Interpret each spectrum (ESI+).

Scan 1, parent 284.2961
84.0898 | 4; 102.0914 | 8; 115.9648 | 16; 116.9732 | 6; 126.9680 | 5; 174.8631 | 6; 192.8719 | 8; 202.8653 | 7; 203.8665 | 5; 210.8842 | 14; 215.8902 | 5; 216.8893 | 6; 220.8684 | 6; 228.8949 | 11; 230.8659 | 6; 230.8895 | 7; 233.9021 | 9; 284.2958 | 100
Reads as inorganic or metal-containing ion. (p = 0.80). RT 8.8 min.

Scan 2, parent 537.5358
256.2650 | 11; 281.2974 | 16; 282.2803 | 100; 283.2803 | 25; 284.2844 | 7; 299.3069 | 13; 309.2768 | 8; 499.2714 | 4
[M+H]+ of C34H68N2O2; a weak lead is N-[2-(hexadecanoylamino)ethyl]hexadecanamide, CCCCCCCCCCCCCCCC(=O)NCCNC(=O)CCCCCCCCCCCCCCC or something close to it. Class: Fatty Acyls. This scan alone may not settle the call. (p = 0.66). RT 9.3 min.
Structure candidates for C34H68N2O2 [M+H]+, most likely first: 0.66 N-[2-(hexadecanoylamino)ethyl]hexadecanamide, CCCCCCCCCCCCCCCC(=O)NCCNC(=O)CCCCCCCCCCCCCCC | 0.34 not listed

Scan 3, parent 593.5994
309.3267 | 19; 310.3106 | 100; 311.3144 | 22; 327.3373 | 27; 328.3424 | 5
Peaks explained: 327.3373 C20H43N2O+, 310.3106 C20H40NO+. [M+H]+ of C38H76N2O2; probably CCCCCCCCCCCCCCCCCC(=O)NCCNC(=O)CCCCCCCCCCCCCCCCC or a near isomer. Class: Fatty Acyls. (p = 0.75). RT 9.4 min.
Structure candidates for C38H76N2O2 [M+H]+, most likely first: 0.75 CCCCCCCCCCCCCCCCCC(=O)NCCNC(=O)CCCCCCCCCCCCCCCCC | 0.25 not listed

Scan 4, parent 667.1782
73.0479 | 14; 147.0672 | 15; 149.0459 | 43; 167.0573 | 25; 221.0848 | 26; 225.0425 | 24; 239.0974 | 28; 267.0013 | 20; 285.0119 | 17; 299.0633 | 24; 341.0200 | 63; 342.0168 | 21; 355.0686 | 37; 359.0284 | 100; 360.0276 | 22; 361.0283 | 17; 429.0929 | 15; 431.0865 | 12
Reads as siloxane background ion. (p = 0.95). RT 9.7 min.

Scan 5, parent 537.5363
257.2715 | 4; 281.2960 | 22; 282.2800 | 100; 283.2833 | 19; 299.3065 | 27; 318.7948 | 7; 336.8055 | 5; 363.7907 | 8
Main product ions: 299.3065 C18H39N2O+, 282.2800 C18H36NO+, 281.2960 C18H37N2+. [M+H]+ of C34H68N2O2; a weak lead is N-[2-(hexadecanoylamino)ethyl]hexadecanamide, CCCCCCCCCCCCCCCC(=O)NCCNC(=O)CCCCCCCCCCCCCCC or something close to it. Class: Fatty Acyls. (p = 0.65). RT 9.8 min.
Structure candidates for C34H68N2O2 [M+H]+, most likely first: 0.65 N-[2-(hexadecanoylamino)ethyl]hexadecanamide, CCCCCCCCCCCCCCCC(=O)NCCNC(=O)CCCCCCCCCCCCCCC | 0.35 not listed

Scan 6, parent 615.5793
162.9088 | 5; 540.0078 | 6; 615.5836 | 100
The ion is C38H76N2NaO2+. Another ion of the same compound would help confirm this. RT 9.8 min.

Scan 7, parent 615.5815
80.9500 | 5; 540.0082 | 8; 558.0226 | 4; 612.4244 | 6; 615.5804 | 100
The ion is C38H76N2NaO2+. Another ion of the same compound would help confirm this. RT 9.8 min.

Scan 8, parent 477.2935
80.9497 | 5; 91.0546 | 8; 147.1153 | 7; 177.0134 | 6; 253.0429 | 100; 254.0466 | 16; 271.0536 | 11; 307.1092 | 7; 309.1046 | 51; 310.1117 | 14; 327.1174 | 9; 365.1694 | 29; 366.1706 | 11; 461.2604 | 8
Fragments with one fitting formula: 91.0546 C7H7+. Ranked ion formulas (unconfirmed): C30H41N2OS+ 0.12. RT 9.9 min.

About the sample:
Source: Acinonyx jubatus
Mass spectrometer: maXis
Study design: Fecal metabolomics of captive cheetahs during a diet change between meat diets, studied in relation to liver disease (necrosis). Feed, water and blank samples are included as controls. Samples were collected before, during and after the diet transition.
Health: unhealthy
Treatment: original diet (Special Beef)
Method: C18 positive ESI maXis
Material: feces
Study: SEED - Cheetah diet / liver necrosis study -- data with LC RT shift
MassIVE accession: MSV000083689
